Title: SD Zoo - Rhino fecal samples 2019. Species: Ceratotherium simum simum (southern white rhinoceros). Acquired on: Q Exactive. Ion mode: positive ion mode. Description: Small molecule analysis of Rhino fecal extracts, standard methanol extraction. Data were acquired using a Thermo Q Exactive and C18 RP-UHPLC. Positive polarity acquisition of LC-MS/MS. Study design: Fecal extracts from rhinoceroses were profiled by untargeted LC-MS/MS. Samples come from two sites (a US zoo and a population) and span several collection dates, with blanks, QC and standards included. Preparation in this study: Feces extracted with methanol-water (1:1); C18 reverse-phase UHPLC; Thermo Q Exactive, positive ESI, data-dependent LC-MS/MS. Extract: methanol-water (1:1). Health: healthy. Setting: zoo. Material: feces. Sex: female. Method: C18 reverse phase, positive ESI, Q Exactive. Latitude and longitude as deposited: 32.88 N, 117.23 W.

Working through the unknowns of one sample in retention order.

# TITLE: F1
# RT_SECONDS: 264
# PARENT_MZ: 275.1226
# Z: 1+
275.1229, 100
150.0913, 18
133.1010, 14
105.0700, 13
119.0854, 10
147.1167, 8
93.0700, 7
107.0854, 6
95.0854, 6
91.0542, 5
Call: Candidate ion formulas, none certain: C11H19N2O6+ (88% of fragment height). Fragments with one fitting formula: 150.0913 C9H12NO+, 147.1167 C11H15+, 133.1010 C10H13+, 119.0854 C9H11+, 107.0854 C8H11+, 105.0700 C8H9+, 95.0854 C7H11+, 93.0700 C7H9+, 91.0542 C7H7+. Commonly read as 91.0542 (benzyl or tropylium), though other structures fit.

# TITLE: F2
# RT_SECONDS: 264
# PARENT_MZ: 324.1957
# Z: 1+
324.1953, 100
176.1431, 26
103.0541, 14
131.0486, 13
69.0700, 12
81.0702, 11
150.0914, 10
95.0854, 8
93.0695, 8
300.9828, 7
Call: Composition C21H26NO2+; not identified further. This scan alone may not settle the call.
Peaks: 69.0700 = C5H9+ | 81.0702 = C6H9+ | 93.0695 = C7H9+ | 95.0854 = C7H11+ | 103.0541 = C8H7+ | 131.0486 = C9H7O+ | 150.0914 = C9H12NO+ | 176.1431 = C12H18N+ | 324.1953 = C21H26NO2+ precursor

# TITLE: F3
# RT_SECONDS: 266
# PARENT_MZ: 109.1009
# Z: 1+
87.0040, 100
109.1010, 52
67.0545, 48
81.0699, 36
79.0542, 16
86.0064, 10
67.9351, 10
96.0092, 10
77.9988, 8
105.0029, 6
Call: Composition C8H13+; not identified further.

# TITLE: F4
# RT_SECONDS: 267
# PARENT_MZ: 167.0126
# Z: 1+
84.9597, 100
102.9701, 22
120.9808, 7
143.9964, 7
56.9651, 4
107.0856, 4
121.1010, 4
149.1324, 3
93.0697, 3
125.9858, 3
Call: Likely inorganic or metal-containing ion.

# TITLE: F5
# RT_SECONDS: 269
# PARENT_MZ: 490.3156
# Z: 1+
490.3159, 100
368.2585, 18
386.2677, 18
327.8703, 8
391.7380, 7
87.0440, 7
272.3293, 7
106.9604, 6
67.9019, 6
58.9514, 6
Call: Best ion formula, uncertain: C28H44NO6+.

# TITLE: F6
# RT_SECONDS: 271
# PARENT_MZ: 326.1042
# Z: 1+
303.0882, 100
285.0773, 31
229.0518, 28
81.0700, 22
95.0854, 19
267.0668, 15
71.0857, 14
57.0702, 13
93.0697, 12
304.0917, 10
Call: Fragments with one fitting formula: 95.0854 C7H11+, 93.0697 C7H9+, 81.0700 C6H9+, 71.0857 C5H11+, 57.0702 C4H9+.

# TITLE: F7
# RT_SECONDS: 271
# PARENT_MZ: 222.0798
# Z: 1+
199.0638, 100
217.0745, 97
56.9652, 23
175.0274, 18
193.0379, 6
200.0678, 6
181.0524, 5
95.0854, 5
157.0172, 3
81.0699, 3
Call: Reads as calcium adduct ion (CaC10H16NO2+).

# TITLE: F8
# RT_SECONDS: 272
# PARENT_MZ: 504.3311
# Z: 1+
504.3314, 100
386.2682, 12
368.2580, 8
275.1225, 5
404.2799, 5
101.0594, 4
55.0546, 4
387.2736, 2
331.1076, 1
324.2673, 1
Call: Ion C29H46NO6+, likely [M+H]+ of C29H45NO6; structure open.
Peaks: 55.0546 = C4H7+ | 101.0594 = C5H9O2+ | 324.2673 = C23H34N+ | 368.2580 = C24H34NO2+ | 386.2682 = C24H36NO3+ | 404.2799 = C24H38NO4+ | 504.3314 = C29H46NO6+ precursor

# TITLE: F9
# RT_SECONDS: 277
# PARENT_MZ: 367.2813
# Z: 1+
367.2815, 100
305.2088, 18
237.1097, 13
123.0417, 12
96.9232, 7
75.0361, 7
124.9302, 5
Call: Best ion formula, uncertain: C20H40NaO4+. This scan alone may not settle the call.

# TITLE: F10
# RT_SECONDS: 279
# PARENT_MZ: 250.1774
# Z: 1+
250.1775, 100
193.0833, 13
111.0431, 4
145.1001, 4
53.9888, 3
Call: Composition C13H25NNaO2+; not identified further. This ion alone may not settle the call.

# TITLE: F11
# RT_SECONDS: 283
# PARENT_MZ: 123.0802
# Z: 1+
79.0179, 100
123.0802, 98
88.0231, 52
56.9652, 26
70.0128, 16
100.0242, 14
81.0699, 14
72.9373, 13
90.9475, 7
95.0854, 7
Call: Ion C8H11O+, likely [M+H]+ of C8H10O; structure open.

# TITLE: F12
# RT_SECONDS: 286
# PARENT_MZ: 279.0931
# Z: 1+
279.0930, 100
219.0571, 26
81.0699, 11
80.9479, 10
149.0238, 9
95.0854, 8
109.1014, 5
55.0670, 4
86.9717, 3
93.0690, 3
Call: Composition C18H16OP+; not identified further.

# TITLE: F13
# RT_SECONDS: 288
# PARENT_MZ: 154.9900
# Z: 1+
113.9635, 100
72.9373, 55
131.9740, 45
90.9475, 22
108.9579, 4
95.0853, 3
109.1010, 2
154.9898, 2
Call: Likely inorganic or metal-containing ion.

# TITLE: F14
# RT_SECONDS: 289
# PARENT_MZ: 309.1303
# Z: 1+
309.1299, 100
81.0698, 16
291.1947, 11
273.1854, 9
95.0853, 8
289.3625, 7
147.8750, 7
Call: Best ion formula, uncertain: C14H22NaO6+. This scan alone may not settle the call.

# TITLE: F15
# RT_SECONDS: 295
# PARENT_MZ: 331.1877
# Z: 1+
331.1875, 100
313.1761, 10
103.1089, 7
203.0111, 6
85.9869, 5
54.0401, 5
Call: Best ion formula, uncertain: C18H28NaO4+.

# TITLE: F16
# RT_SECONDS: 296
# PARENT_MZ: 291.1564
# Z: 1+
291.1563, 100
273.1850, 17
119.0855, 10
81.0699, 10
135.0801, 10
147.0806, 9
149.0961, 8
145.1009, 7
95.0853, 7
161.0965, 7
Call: Ion C15H24NaO4+, likely [M+Na]+ of C15H24O4; structure open.
Peaks: 81.0699 = C6H9+ | 95.0853 = C7H11+ | 119.0855 = C9H11+ | 135.0801 = C9H11O+ | 145.1009 = C11H13+ | 147.0806 = C10H11O+ | 149.0961 = C10H13O+ | 161.0965 = C11H13O+ | 291.1563 = C15H24NaO4+ precursor

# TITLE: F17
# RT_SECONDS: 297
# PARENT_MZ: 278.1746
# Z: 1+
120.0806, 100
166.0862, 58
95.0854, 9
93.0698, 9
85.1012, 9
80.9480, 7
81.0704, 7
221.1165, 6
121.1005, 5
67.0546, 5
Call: [M+H]+ of C16H23NO3; best candidate, uncertain: Phe-C7:0, CCCCCCC(=O)NC(Cc1ccccc1)C(=O)O. Class: Carboxylic acids and derivatives.
Peaks: 67.0546 = C5H7+ | 81.0704 = C6H9+ | 85.1012 = C6H13+ | 93.0698 = C7H9+ | 95.0854 = C7H11+ | 120.0806 = C8H10N+ | 121.1005 = C9H13+ | 166.0862 = C9H12NO2+ | 221.1165 = C13H17O3+ (loss of C3H7N)
Ranked candidates for C16H23NO3 [M+H]+: Phe-C7:0, CCCCCCC(=O)NC(Cc1ccccc1)C(=O)O, p=0.59 | not listed, p=0.41

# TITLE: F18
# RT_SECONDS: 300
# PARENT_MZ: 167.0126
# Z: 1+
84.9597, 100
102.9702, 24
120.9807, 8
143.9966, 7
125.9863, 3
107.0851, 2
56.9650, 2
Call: Likely inorganic or metal-containing ion.

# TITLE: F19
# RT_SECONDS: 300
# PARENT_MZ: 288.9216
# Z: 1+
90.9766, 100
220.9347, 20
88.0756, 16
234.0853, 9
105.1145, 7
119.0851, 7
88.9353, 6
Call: Likely inorganic or metal-containing ion.

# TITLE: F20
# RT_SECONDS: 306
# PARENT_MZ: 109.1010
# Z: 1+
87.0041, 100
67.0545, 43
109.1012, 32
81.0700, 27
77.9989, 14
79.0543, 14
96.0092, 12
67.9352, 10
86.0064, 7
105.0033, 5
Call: Composition C8H13+; not identified further. This scan alone may not settle the call.

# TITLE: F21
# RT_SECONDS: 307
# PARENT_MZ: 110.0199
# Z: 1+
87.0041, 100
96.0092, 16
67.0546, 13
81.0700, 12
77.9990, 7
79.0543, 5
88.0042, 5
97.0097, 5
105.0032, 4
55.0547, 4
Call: Unknown.

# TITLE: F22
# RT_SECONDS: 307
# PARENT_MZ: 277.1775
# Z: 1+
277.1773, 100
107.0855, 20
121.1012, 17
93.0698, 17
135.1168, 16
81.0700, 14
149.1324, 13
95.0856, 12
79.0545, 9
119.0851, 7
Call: Fragments with one fitting formula: 149.1324 C11H17+, 135.1168 C10H15+, 121.1012 C9H13+, 119.0851 C9H11+, 107.0855 C8H11+, 95.0856 C7H11+, 93.0698 C7H9+, 81.0700 C6H9+, 79.0545 C6H7+.

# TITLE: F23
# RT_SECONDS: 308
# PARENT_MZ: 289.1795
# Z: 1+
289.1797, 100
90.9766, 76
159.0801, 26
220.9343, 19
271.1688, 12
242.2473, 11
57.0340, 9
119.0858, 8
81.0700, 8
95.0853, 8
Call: Composition C18H25O3+; not identified further. This scan alone may not settle the call.

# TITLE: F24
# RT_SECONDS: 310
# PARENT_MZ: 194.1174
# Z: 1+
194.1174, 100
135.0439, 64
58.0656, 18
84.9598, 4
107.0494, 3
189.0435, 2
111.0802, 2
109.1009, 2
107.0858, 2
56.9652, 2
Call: [M]+ of C11H16NO2; best candidate, uncertain: (4-carboxyphenyl)methyl-trimethylazanium, C[N+](C)(C)Cc1ccc(C(=O)O)cc1.
Peaks: 58.0656 = C3H8N+ | 107.0494 = C7H7O+ (loss of C4H9NO) | 135.0439 = C8H7O2+ (loss of C3H9N) | 194.1174 = C11H16NO2+ precursor
Ranked candidates for C11H16NO2 [M]+: (4-carboxyphenyl)methyl-trimethylazanium, C[N+](C)(C)Cc1ccc(C(=O)O)cc1, p=0.56 | (3-carboxyphenyl)methyl-trimethylazanium, C[N+](C)(C)Cc1cccc(C(=O)O)c1, p=0.06 | not listed, p=0.38

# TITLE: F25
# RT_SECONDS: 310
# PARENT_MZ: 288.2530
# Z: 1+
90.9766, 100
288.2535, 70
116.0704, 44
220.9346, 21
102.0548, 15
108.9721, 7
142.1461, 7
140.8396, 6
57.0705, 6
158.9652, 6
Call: Best ion formula, uncertain: C16H34NO3+.

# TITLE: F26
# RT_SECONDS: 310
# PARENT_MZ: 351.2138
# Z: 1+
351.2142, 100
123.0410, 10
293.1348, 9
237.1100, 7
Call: Best ion formula, uncertain: C18H32NaO5+. This ion alone may not settle the call.
Peaks: 123.0410 = C5H8NaO2+ | 237.1100 = C11H18NaO4+ | 293.1348 = C14H22NaO5+ (loss of C4H10) | 351.2142 = C18H32NaO5+ precursor

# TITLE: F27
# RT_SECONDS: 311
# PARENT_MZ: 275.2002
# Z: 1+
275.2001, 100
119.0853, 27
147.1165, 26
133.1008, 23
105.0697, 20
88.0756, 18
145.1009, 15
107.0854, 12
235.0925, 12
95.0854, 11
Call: Fragments with one fitting formula: 147.1165 C11H15+, 145.1009 C11H13+, 133.1008 C10H13+, 119.0853 C9H11+, 107.0854 C8H11+, 105.0697 C8H9+, 95.0854 C7H11+.

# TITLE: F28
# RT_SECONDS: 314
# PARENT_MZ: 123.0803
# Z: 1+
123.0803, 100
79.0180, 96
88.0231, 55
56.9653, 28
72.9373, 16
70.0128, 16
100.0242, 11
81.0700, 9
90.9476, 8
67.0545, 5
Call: Ion C8H11O+, likely [M+H]+ of C8H10O; structure open.

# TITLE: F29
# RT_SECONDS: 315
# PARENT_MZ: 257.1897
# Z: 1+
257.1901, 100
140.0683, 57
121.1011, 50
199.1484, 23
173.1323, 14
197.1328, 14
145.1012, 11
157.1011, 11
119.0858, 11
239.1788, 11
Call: Composition C18H25O+; not identified further.
Peaks: 119.0858 = C9H11+ | 121.1011 = C9H13+ | 145.1012 = C11H13+ | 157.1011 = C12H13+ | 173.1323 = C13H17+ (loss of C5H8O) | 197.1328 = C15H17+ (loss of C3H8O) | 199.1484 = C15H19+ (loss of C3H6O) | 239.1788 = C18H23+ (loss of H2O) | 257.1901 = C18H25O+ precursor
Ranked candidates for C18H26O2 [M+H-H2O]+: CC(=O)C=CC=C(C)C=CC1=C(C)C(O)CCC1(C)C, p=0.15 | CC(=O)C=CC=C(C)C=CC1C(C)=CC(O)CC1(C)C, p=0.11 | not listed, p=0.74

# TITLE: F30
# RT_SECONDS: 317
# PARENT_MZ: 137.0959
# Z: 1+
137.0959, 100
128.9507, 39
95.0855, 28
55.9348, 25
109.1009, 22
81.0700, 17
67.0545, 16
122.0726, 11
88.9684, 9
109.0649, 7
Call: Composition C9H13O+; not identified further.
Peaks: 67.0545 = C5H7+ (loss of C4H6O) | 81.0700 = C6H9+ (loss of C3H4O) | 95.0855 = C7H11+ (loss of C2H2O) | 109.0649 = C7H9O+ (loss of C2H4) | 109.1009 = C8H13+ (loss of CO) | 122.0726 = C8H10O+• | 137.0959 = C9H13O+ precursor
